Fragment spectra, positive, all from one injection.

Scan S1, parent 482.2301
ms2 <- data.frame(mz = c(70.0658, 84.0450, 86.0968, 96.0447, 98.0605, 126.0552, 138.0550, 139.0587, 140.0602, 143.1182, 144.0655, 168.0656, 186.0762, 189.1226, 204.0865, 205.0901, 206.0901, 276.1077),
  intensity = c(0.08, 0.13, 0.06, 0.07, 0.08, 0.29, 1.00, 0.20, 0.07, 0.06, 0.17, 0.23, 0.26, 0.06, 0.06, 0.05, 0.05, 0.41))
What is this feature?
Low-mass fragments fit 168.0656 C8H10NO3+, 144.0655 C6H10NO3+, 143.1182 C7H15N2O+, 138.0550 C7H8NO2+, 126.0552 C6H8NO2+, 98.0605 C5H8NO+, 96.0447 C5H6NO+, 86.0968 C5H12N+, 84.0450 C4H6NO+. Retention time: 3.1 min.

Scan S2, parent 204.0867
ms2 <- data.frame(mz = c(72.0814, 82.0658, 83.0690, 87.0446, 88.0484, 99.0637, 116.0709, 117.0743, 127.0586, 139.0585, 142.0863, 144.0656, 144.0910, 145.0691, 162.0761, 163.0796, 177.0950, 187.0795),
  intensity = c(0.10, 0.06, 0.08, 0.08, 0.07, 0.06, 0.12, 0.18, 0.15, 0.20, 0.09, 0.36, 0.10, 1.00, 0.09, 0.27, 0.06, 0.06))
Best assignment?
Ion formula C8H14NO5+; adduct and structure open. Possibly formed in the source. Much of the strong signal is not assigned to this ion. Retention time: 3.1 min.

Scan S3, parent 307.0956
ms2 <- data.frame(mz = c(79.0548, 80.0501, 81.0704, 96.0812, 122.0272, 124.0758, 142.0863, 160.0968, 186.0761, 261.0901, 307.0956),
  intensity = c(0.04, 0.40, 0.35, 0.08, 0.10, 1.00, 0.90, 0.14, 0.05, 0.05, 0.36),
  ann = c("C6H7+", "C5H6N+", "C6H9+", "C6H10N+", "C3H8NO2S+", "C7H10NO+", "C7H12NO2+", "C7H14NO3+", "C8H12NO4+", "C10H17N2O4S+ (CH2O2 lost)", "C11H19N2O6S+ precursor"))
Best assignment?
Likely formula C11H18N2O6S ([M+H]+, ion C11H19N2O6S+). Class: Carboxylic acids and derivatives. Estimated probability 0.87. Retention time: 3.1 min.

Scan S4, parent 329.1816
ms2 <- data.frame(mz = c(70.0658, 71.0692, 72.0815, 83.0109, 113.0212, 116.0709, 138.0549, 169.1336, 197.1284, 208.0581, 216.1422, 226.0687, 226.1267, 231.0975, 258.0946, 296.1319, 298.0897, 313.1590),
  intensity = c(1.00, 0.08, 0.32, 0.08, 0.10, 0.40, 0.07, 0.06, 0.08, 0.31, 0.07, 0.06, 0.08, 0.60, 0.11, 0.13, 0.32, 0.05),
  ann = c("C4H8N+", NA, "C4H10N+", NA, NA, "C5H10NO2+", "C7H8NO2+", "C9H17N2O+", "C10H17N2O2+", NA, NA, NA, NA, "C9H15N2O5+ (C5H10N2 lost)", NA, NA, NA, NA))
Annotation?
Ion formula probably C14H25N4O5+. A better scan would help confirm this. Estimated probability 0.81. Retention time: 3.1 min.

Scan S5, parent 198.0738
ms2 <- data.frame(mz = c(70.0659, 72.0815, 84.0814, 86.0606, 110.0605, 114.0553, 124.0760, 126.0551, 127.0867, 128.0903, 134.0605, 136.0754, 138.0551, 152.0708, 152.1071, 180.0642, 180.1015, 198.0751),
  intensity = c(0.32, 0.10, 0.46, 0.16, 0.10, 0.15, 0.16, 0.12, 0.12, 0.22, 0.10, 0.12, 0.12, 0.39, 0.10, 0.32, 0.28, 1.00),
  ann = c("C4H8N+", "C4H10N+", "C5H10N+", "C4H8NO+", "C6H8NO+ (CH5NaO3 lost)", "C5H8NO2+ (C2H5NaO2 lost)", "C7H10NO+ (H3NaO3 lost)", "C6H8NO2+ (CH5NaO2 lost)", NA, NA, NA, NA, "C7H8NO2+ (H5NaO2 lost)", NA, NA, "C7H11NNaO3+ (H2O lost)", NA, "C7H13NNaO4+ precursor"))
Identity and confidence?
Ion formula probably C7H13NNaO4+. This ion alone may not settle the call. Estimated probability 0.87. Retention time: 3.1 min.

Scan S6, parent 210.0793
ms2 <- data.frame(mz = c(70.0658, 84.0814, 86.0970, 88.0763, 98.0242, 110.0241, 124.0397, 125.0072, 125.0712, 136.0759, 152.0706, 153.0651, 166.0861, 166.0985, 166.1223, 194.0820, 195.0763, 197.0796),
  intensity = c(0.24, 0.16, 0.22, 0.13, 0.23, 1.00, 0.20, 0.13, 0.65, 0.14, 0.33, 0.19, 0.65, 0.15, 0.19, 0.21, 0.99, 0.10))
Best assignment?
Ion formula probably C7H16NO4S+. A better scan would help confirm this. Retention time: 3.1 min.

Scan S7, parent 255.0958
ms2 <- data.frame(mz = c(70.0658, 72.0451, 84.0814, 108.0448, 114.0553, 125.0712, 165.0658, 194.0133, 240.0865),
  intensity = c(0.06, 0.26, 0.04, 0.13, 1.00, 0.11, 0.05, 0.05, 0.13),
  ann = c("C4H8N+", "C3H6NO+", "C5H10N+", "C6H6NO+", "C5H8NO2+", "C6H9N2O+", "C8H9N2O2+ (CH7NaO3 lost)", NA, NA))
Which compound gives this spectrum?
Likely formula C9H16N2O5 ([M+Na]+, ion C9H16N2NaO5+). This ion alone may not settle the call. Estimated probability 0.77. Retention time: 3.1 min.

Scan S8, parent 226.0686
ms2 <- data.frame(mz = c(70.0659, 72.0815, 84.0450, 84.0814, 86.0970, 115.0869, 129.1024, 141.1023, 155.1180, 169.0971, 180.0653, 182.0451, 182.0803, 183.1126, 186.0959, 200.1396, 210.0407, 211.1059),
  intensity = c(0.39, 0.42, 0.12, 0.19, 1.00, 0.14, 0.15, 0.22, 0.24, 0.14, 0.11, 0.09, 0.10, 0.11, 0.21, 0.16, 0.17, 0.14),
  ann = c("C4H8N+", "C4H10N+", "C4H6NO+", "C5H10N+", "C5H12N+", NA, NA, NA, NA, NA, NA, NA, NA, NA, NA, NA, NA, NA))
Annotation?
Likely formula C8H13NO5 ([M+Na]+, ion C8H13NNaO5+). A better scan would help confirm this. Estimated probability 0.91. Retention time: 3.2 min.
Ranked candidates for C8H13NO5 [M+Na]+: 2-[(2-carboxyacetyl)amino]-3-methylbutanoic acid, CC(C)C(NC(=O)CC(=O)O)C(=O)O: 44%; other: 56%

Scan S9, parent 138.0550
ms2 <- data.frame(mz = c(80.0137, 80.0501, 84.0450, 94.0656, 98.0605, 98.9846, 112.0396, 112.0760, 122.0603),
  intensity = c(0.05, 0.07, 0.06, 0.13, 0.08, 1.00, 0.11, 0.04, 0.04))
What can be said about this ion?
Ion formula C7H8NO2+; adduct and structure open. Much of the strong signal is not assigned to this ion. Retention time: 3.3 min.

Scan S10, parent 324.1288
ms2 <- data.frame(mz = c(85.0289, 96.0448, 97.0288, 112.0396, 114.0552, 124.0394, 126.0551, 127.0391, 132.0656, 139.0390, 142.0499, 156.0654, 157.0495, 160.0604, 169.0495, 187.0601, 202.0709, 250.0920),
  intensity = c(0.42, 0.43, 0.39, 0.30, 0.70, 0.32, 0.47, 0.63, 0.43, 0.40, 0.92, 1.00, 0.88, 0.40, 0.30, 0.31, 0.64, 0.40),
  ann = c("C4H5O2+", "C5H6NO+", "C5H5O2+", "C5H6NO2+", "C5H8NO2+", "C6H6NO2+", "C6H8NO2+", "C6H7O3+", "C5H10NO3+", "C7H7O3+", "C6H8NO3+", "C7H10NO3+", "C7H9O4+", "C6H10NO4+", "C8H9O4+", "C8H11O5+", "C8H12NO5+", "C9H16NO7+ (C3H6O2 lost)"))
What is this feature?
Ion formula probably C12H22NO9+. Estimated probability 0.81. Retention time: 3.3 min.

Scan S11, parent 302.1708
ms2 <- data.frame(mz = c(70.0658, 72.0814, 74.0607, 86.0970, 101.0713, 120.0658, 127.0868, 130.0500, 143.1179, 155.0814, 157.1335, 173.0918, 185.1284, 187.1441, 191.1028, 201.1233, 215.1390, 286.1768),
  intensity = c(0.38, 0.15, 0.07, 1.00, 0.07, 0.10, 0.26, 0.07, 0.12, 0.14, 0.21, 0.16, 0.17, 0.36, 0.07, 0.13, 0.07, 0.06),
  ann = c("C4H8N+", "C4H10N+", "C3H8NO+", "C5H12N+", "C4H9N2O+", "C4H10NO3+", "C6H11N2O+", "C5H8NO3+", "C7H15N2O+", "C7H11N2O2+", "C8H17N2O+", "C7H13N2O3+", "C9H17N2O2+", "C9H19N2O2+", "C7H15N2O4+", "C9H17N2O3+", "C10H19N2O3+ (C3H5NO2 lost)", NA))
What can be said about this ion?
Likely formula C13H23N3O5 ([M+H]+, ion C13H24N3O5+). A better scan would help confirm this. Estimated probability 0.77. Retention time: 3.3 min.

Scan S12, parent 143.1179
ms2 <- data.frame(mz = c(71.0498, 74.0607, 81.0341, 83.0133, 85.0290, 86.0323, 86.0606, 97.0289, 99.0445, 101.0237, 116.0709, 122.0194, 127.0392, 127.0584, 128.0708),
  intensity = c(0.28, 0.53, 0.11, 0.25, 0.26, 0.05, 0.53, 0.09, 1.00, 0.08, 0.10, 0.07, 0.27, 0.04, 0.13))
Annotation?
Ion formula probably C7H15N2O+. Possibly formed in the source. Much of the strong signal is not assigned to this ion. Retention time: 3.3 min.

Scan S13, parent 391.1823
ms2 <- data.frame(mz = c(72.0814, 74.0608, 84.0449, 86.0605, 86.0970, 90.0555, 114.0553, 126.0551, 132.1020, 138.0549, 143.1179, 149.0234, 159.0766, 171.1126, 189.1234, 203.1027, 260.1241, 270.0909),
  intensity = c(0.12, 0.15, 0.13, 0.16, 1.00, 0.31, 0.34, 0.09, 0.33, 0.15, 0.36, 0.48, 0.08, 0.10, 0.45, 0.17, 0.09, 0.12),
  ann = c("C4H10N+", "C3H8NO+", "C4H6NO+", "C4H8NO+", "C5H12N+", "C3H8NO2+", "C5H8NO2+", "C6H8NO2+", "C6H14NO2+", "C7H8NO2+", "C7H15N2O+", "C8H5O3+", "C6H11N2O3+", "C8H15N2O2+", "C8H17N2O3+", "C8H15N2O4+", "C10H18N3O5+", NA))
Best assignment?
Likely formula C15H26N4O8 ([M+H]+, ion C15H27N4O8+). A better scan would help confirm this. Estimated probability 0.73. Retention time: 3.4 min.

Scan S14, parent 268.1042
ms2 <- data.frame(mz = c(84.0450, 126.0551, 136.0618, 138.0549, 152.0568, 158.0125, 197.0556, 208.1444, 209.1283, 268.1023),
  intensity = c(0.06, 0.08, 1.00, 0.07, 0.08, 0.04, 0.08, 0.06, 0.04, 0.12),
  ann = c("C4H6NO+", "C6H8NO2+", "C5H6N5+", "C7H8NO2+", "C5H6N5O+", NA, "C8H9N2O4+ (C2H5N3 lost)", NA, NA, "C10H14N5O4+ precursor"))
What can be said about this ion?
Likely formula C10H13N5O4 ([M+H]+, ion C10H14N5O4+). Estimated probability 0.73. Retention time: 3.4 min.

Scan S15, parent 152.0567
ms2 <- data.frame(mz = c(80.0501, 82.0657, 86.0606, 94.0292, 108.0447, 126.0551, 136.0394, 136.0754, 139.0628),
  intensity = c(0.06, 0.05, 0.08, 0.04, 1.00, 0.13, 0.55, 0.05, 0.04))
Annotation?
Ion formula probably C5H6N5O+. A better scan would help confirm this. Much of the strong signal is not assigned to this ion. Retention time: 3.4 min.

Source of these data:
Sample origin: Streptomyces clavuligerus
Instrument: Q Exactive
Sample metadata: extract: methanol; genotype: nocE overexpression
Dataset: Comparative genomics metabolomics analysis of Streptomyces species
